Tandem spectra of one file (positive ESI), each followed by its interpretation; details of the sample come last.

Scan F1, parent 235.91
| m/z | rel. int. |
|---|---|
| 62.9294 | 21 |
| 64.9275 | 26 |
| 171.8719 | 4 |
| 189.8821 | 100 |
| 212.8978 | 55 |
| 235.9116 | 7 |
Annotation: Reads as inorganic or metal-containing ion. Retention 10.5 min.

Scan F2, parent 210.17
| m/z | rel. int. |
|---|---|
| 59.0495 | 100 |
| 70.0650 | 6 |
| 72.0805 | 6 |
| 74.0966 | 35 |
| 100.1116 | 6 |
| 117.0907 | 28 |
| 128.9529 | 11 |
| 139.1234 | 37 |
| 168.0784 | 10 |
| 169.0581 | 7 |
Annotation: By mass alone: 139.1234 C8H15N2+, 74.0966 C4H12N+. No formula scored well. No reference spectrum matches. Retention 10.5 min.

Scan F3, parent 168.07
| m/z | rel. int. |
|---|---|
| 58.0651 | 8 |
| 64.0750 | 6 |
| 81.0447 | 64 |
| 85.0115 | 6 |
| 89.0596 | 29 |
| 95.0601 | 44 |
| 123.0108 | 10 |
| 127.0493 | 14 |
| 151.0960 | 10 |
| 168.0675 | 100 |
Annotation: By mass alone: 95.0601 C5H7N2+, 89.0596 C4H9O2+, 58.0651 C3H8N+. No formula scored well. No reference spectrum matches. Retention 10.5 min.

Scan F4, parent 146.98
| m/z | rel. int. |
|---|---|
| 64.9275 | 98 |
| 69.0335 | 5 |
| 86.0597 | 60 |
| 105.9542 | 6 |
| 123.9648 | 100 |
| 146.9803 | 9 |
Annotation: Reads as inorganic or metal-containing ion. A better scan would help confirm this. Retention 10.5 min.

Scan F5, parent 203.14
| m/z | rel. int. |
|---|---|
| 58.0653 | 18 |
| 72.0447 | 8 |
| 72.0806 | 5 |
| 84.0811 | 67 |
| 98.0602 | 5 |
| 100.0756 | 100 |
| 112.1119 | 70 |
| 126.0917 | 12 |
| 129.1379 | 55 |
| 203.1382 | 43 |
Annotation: By mass alone: 126.0917 C7H12NO+, 112.1119 C7H14N+, 100.0756 C5H10NO+, 98.0602 C5H8NO+, 84.0811 C5H10N+, 72.0806 C4H10N+, 72.0447 C3H6NO+, 58.0653 C3H8N+. No formula scored well. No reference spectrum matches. Retention 10.5 min.

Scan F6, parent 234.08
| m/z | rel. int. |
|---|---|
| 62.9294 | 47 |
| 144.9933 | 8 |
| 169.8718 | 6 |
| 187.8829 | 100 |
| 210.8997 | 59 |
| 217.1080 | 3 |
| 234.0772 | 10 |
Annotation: Reads as inorganic or metal-containing ion. Retention 10.5 min.

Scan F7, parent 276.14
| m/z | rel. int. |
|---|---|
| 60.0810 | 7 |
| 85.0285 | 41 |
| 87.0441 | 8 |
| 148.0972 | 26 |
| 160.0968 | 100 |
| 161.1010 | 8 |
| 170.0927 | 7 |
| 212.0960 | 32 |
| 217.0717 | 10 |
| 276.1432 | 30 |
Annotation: By mass alone: 148.0972 C6H14NO3+, 60.0810 C3H10N+. No formula scored well. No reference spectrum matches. Retention 10.5 min.

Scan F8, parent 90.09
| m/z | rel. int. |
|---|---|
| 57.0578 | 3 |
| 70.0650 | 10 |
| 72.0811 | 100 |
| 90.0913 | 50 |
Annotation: By mass alone: 72.0811 C4H10N+. No formula scored well. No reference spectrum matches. Retention 10.5 min.

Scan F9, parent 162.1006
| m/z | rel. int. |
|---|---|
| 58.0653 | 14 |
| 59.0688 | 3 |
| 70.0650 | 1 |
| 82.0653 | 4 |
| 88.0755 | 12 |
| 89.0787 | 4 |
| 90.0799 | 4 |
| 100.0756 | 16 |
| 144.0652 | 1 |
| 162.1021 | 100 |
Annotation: By mass alone: 100.0756 C5H10NO+, 88.0755 C4H10NO+, 82.0653 C5H8N+, 70.0650 C4H8N+, 58.0653 C3H8N+. No formula scored well. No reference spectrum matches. Retention 10.5 min.

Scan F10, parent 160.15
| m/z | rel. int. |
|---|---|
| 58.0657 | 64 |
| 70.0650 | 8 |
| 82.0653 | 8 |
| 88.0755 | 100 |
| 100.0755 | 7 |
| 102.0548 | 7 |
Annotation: No formula scored well. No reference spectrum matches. Retention 10.5 min.

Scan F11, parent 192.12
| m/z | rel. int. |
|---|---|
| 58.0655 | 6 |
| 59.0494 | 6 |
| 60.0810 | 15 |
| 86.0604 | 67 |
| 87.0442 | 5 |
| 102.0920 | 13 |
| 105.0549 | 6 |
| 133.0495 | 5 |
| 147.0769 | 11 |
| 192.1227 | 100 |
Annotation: No formula scored well. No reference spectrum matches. Retention 10.5 min.

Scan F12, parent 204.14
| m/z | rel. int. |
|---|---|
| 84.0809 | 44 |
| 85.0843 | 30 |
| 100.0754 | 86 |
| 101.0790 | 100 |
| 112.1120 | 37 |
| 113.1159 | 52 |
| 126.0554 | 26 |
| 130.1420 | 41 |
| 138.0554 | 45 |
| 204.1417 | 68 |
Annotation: By mass alone: 112.1120 C7H14N+, 100.0754 C5H10NO+, 84.0809 C5H10N+. No formula scored well. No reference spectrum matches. Retention 10.5 min.

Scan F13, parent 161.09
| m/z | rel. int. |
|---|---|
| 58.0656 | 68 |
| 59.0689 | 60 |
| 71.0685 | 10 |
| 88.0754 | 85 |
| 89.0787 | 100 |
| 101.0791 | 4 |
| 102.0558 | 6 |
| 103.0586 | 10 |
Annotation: By mass alone: 88.0754 C4H10NO+. No formula scored well. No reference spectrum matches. Retention 10.5 min.

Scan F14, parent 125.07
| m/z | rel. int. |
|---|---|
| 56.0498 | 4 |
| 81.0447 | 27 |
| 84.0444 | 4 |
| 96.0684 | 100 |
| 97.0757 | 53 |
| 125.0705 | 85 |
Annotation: By mass alone: 97.0757 C5H9N2+, 81.0447 C4H5N2+. No formula scored well. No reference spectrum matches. Retention 10.5 min.

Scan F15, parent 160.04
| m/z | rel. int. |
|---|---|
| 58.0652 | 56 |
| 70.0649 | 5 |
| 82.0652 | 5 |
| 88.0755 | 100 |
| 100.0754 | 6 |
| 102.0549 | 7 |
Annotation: By mass alone: 82.0652 C5H8N+. No formula scored well. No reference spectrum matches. Retention 10.6 min.

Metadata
Organism or sample type: Homo sapiens
Mass spectrometer: Q Exactive
Sample: extract: chloroform/methanol/water (1:3:1); method: pHILIC, Q Exactive, positive mode MS/MS; clinical group: resistant hypertension patients; smoking: NonSmoker; material: urine
Dataset: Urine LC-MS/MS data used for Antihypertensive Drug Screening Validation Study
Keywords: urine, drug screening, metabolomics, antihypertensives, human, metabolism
